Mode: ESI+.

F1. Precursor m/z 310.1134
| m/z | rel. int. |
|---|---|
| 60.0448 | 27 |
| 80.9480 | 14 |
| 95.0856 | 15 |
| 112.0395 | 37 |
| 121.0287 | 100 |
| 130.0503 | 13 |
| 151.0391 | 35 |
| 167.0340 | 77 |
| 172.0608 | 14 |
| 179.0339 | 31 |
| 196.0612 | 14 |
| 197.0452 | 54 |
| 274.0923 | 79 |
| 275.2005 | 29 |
Likely N-acetylneuraminate, CC(=O)NC1C(O)CC(O)(C(=O)O)OC1C(O)C(O)CO or a close isomer (C11H19NO9, [M+H]+). Likely class: Organooxygen compounds. Confidence 0.82. Eluted at 229 s.
Fragment ions: 60.0448 = C2H6NO+ | 95.0856 = C7H11+ | 112.0395 = C5H6NO2+ | 121.0287 = C7H5O2+ | 130.0503 = C5H8NO3+ | 151.0391 = C8H7O3+ | 167.0340 = C8H7O4+ | 172.0608 = C7H10NO4+ | 179.0339 = C9H7O4+ | 196.0612 = C9H10NO4+ | 197.0452 = C9H9O5+ | 274.0923 = C11H16NO7+ (loss of 2 H2O)
Possible structures for C11H19NO9 [M+H]+ (probability): N-acetylneuraminate, CC(=O)NC1C(O)CC(O)(C(=O)O)OC1C(O)C(O)CO (0.36) | Aceneuramic acid, CC(=O)NC(C(O)CC(=O)C(=O)O)C(O)C(O)C(O)CO (0.06) | CC(=O)NC1C(O)CC(O)(C(=O)O)OC(CO)C(O)C1O (0.05) | not listed (0.53)

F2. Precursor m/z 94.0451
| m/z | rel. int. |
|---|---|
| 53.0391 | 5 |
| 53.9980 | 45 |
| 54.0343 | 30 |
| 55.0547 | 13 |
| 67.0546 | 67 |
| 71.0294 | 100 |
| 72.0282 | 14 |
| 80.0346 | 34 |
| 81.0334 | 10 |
Unknown. Eluted at 230 s.

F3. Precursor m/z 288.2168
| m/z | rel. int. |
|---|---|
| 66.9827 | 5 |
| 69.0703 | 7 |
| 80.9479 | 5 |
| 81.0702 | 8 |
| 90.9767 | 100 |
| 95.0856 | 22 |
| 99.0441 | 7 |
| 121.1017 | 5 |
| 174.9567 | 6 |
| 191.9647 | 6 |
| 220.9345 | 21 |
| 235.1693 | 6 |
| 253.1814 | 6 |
The ion is C15H30NO4+. A better scan would help confirm this. Much of the strong signal is not assigned to this ion. Eluted at 230 s.

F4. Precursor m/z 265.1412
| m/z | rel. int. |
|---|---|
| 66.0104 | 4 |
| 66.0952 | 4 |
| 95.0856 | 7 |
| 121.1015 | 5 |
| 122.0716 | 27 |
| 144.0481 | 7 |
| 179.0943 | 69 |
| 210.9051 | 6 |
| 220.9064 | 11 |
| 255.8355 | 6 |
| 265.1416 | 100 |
The ion is C13H22NaO4+. This ion alone may not settle the call. Eluted at 230 s.

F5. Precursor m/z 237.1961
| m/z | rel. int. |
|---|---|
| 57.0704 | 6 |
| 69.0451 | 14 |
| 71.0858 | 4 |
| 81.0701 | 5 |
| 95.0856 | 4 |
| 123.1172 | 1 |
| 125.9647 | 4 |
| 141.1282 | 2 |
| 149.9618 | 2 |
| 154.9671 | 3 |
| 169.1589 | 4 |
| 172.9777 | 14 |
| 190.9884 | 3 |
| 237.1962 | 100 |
Ion C14H25N2O+, likely [M+H]+ of C14H24N2O; structure open. Confidence 0.88. Eluted at 231 s.
Fragment ions: 57.0704 = C4H9+ | 69.0451 = C3H5N2+ | 71.0858 = C5H11+ | 81.0701 = C6H9+ | 95.0856 = C7H11+ | 123.1172 = C9H15+ | 141.1282 = C9H17O+ (loss of C5H8N2) | 169.1589 = C11H21O+ (loss of C3H4N2) | 237.1962 = C14H25N2O+ precursor
Possible structures for C14H24N2O [M+H]+ (probability): CCCCCCCCC(=O)CCn1ccnc1 (in silico) (0.22) | not listed (0.78)

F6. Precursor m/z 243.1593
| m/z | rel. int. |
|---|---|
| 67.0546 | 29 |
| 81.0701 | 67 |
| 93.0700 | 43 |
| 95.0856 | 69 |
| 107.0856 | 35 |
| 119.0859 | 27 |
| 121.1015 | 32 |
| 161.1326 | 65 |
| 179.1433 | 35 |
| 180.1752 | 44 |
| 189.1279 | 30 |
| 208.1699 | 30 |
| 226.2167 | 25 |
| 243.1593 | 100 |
Probably FA 13:2;O2, C13H22O4, as [M+H]+. Confidence 0.74. Eluted at 231 s.
Fragment ions: 67.0546 = C5H7+ | 81.0701 = C6H9+ | 93.0700 = C7H9+ | 95.0856 = C7H11+ | 107.0856 = C8H11+ | 119.0859 = C9H11+ | 121.1015 = C9H13+ | 161.1326 = C12H17+ (loss of CH6O4) | 179.1433 = C12H19O+ (loss of CH2O2 + H2O) | 189.1279 = C13H17O+ (loss of 3 H2O) | 243.1593 = C13H23O4+ precursor

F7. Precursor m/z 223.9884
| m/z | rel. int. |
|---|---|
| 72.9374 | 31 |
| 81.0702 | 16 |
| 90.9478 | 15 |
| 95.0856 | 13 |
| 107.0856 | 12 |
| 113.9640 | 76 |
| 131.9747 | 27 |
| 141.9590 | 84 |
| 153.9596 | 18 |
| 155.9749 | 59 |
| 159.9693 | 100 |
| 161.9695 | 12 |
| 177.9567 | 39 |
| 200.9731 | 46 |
Reads as inorganic or metal-containing ion. Confidence 0.80. Eluted at 233 s.

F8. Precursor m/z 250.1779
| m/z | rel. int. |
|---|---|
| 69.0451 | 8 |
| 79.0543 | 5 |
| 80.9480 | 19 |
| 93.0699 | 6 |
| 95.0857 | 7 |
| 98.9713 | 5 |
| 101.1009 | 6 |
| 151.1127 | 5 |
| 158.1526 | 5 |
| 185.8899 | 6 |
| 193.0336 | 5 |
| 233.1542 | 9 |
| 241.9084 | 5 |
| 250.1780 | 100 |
The ion is C13H25NNaO2+. This ion alone may not settle the call. Eluted at 233 s.

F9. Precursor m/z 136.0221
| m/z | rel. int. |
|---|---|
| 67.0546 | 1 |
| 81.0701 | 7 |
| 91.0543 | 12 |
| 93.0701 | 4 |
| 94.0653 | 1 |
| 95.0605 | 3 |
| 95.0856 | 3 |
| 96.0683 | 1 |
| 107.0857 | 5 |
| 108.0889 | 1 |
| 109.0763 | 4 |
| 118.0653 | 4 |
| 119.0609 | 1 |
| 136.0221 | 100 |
Unassigned. Eluted at 235 s.

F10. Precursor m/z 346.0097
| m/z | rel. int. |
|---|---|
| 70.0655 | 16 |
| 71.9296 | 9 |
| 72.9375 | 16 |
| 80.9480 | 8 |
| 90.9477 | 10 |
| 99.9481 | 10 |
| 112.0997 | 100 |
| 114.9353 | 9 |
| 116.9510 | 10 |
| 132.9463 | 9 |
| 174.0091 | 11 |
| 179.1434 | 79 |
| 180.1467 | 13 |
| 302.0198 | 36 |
Reads as iron adduct ion (FeC10H14N2O8+). Confidence 0.70. Eluted at 236 s.

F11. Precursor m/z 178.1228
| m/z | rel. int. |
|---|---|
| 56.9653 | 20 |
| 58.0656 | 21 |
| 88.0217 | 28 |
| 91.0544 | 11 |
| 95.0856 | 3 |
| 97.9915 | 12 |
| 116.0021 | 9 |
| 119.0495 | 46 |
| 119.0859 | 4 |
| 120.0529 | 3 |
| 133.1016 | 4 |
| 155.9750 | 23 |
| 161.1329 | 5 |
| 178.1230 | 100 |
Best ion formula, uncertain: C11H16NO+. Eluted at 237 s.

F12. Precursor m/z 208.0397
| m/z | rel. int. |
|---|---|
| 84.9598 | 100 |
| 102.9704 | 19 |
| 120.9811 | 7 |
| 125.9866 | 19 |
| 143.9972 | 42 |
Reads as calcium adduct ion (CaC7H10N3O2+). Confidence 0.80. Eluted at 239 s.

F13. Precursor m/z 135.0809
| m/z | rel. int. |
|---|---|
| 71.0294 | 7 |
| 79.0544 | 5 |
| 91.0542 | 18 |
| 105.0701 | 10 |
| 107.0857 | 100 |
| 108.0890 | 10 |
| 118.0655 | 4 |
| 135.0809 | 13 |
Ion C9H11O+, likely [M+H]+ of C9H10O; structure open. Likely class: Benzene and substituted derivatives. Confidence 0.88. Eluted at 240 s.
Fragment ions: 79.0544 = C6H7+ (loss of C3H4O) | 91.0542 = C7H7+ (loss of C2H4O) | 105.0701 = C8H9+ (loss of CH2O) | 107.0857 = C8H11+ (loss of CO) | 135.0809 = C9H11O+ precursor
Possible structures for C9H10O [M+H]+ (probability): 3,4-Dimethylbenzaldehyde, Cc1ccc(C=O)cc1C (0.15) | 2,4-Dimethylbenzaldehyde, Cc1ccc(C=O)c(C)c1 (0.07) | 3,5-Dimethylbenzaldehyde, Cc1cc(C)cc(C=O)c1 (0.04) | not listed (0.74)

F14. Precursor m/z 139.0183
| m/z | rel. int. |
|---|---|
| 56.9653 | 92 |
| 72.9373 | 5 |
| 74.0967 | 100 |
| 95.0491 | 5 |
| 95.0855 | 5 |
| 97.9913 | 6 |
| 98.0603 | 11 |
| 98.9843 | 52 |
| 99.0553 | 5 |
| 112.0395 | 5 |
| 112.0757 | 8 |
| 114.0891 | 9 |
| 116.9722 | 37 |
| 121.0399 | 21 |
Unassigned. Eluted at 241 s.

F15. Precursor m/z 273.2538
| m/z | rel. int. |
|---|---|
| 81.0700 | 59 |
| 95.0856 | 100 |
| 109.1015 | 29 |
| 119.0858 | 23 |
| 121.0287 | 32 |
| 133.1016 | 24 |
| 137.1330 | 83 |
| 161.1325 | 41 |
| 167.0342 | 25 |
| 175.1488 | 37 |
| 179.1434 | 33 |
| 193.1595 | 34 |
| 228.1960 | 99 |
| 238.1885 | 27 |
The ion at 137.1330 would be the monomer if this is a proton-bound dimer. Neutral losses: C2H7N to 228.1960. Low-mass fragments fit 137.1330 C10H17+, 109.1015 C8H13+, 95.0856 C7H11+, 81.0700 C6H9+. Candidate ion formulas, none certain: C15H33N2O2+, score 0.16. Eluted at 241 s.

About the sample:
Organism: Mus musculus
Instrument: Q Exactive
Material: blood plasma
Time: 10 weeks
Data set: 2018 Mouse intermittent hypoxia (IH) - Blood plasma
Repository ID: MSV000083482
